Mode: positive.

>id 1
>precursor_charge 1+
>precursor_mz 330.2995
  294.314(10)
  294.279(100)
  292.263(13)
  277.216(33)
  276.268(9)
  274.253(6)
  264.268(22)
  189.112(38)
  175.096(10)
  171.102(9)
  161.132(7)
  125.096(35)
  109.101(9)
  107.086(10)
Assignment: By mass alone: 125.096 C8H13O+, 109.101 C8H13+, 107.086 C8H11+. No confident formula. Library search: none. tR 274 s.

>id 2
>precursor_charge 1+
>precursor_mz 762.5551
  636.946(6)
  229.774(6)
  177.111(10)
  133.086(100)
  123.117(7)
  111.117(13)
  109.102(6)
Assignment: By mass alone: 133.086 C6H13O3+, 123.117 C9H15+, 111.117 C8H15+, 109.102 C8H13+. Often a marker: 133.086 (polyethylene glycol unit); isomers are possible. No confident formula. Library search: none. tR 283 s.

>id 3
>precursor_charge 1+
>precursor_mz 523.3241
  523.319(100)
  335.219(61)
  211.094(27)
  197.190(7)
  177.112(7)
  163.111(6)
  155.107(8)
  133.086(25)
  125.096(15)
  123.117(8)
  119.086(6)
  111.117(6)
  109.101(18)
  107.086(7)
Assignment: By mass alone: 155.107 C9H15O2+, 133.086 C6H13O3+, 123.117 C9H15+, 119.086 C9H11+, 111.117 C8H15+, 109.101 C8H13+, 107.086 C8H11+. Often a marker: 133.086 (polyethylene glycol unit); isomers are possible. No confident formula. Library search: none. tR 283 s.

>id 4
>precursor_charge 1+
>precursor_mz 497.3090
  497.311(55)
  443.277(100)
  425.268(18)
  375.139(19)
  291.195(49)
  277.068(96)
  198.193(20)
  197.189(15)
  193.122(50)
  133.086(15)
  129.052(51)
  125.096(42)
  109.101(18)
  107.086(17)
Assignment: By mass alone: 133.086 C6H13O3+, 125.096 C8H13O+, 109.101 C8H13+, 107.086 C8H11+. Often a marker: 133.086 (polyethylene glycol unit); isomers are possible. No confident formula. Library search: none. tR 283 s.

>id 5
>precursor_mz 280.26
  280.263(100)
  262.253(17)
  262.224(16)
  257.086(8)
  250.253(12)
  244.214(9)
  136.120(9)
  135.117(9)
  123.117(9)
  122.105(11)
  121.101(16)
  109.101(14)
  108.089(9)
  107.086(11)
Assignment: No confident formula. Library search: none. tR 274 s.

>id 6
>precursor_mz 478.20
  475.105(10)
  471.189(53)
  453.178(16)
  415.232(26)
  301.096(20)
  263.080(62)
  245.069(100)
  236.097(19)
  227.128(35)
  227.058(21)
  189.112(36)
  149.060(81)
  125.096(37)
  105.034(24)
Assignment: By mass alone: 125.096 C8H13O+. No confident formula. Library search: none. tR 289 s.

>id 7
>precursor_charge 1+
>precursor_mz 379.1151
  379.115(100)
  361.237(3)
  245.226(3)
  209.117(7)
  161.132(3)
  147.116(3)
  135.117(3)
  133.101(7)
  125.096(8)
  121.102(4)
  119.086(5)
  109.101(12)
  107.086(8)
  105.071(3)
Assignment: By mass alone: 161.132 C12H17+, 147.116 C11H15+, 135.117 C10H15+, 133.101 C10H13+, 125.096 C8H13O+, 121.102 C9H13+, 119.086 C9H11+, 109.101 C8H13+, 107.086 C8H11+, 105.071 C8H9+. No confident formula. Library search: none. tR 276 s.

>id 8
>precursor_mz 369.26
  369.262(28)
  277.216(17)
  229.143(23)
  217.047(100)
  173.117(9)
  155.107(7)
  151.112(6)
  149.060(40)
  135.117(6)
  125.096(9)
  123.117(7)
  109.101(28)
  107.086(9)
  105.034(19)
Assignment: By mass alone: 173.117 C9H17O3+, 155.107 C9H15O2+, 151.112 C10H15O+, 135.117 C10H15+, 125.096 C8H13O+, 123.117 C9H15+, 109.101 C8H13+, 107.086 C8H11+. No confident formula. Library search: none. tR 274 s.

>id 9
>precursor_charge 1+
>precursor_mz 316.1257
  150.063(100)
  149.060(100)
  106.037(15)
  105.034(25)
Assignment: [M+H]+ of C18H18O5; a weak lead is Diethylene glycol dibenzoate, O=C(OCCOCCOC(=O)c1ccccc1)c1ccccc1 or something close to it. What was isolated is the M+1 isotope of that ion. Estimated probability 0.52. tR 287 s.

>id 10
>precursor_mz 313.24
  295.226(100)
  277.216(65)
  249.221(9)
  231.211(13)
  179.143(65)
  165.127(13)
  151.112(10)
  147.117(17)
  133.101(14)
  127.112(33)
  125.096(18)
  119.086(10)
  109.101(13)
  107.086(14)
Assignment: By mass alone: 109.101 C8H13+, 107.086 C8H11+. No confident formula. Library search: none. tR 287 s.

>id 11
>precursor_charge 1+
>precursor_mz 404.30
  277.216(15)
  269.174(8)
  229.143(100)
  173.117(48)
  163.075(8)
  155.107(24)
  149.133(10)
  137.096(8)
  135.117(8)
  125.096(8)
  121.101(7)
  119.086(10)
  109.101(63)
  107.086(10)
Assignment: By mass alone: 173.117 C9H17O3+, 155.107 C9H15O2+, 149.133 C11H17+, 137.096 C9H13O+, 135.117 C10H15+, 125.096 C8H13O+, 121.101 C9H13+, 119.086 C9H11+, 109.101 C8H13+, 107.086 C8H11+. No confident formula. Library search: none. tR 272 s.

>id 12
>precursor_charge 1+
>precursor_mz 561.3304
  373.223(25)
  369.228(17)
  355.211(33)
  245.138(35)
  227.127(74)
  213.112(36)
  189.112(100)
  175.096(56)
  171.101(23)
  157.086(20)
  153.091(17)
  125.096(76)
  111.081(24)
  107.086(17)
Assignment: By mass alone: 157.086 C8H13O3+, 125.096 C8H13O+, 111.081 C7H11O+, 107.086 C8H11+. No confident formula. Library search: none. tR 272 s.

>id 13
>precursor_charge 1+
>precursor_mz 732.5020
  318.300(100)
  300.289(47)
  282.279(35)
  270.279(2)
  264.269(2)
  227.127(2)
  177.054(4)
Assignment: No confident formula. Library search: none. tR 282 s.

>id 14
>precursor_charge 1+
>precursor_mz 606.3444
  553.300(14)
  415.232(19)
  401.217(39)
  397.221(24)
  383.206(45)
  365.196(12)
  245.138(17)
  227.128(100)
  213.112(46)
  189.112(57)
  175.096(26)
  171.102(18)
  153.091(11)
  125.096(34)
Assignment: By mass alone: 171.102 C9H15O3+, 125.096 C8H13O+. No confident formula. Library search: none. tR 277 s.

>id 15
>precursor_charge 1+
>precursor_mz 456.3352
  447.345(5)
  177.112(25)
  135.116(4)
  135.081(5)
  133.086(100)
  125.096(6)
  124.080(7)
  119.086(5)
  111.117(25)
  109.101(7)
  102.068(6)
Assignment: By mass alone: 133.086 C6H13O3+, 111.117 C8H15+, 109.101 C8H13+. Often a marker: 133.086 (polyethylene glycol unit); isomers are possible. No confident formula. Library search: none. tR 279 s.

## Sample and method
Organisms in the study include: Homo sapiens, Felis catus
MS platform: qExactive
Study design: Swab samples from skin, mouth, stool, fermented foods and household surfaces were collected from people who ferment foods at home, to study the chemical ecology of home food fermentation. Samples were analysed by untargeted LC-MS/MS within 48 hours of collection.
Extract: 70% methanol swab extract
Method: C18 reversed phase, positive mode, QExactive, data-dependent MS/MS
Project: Fermentation Festival Samples GNPS
Repository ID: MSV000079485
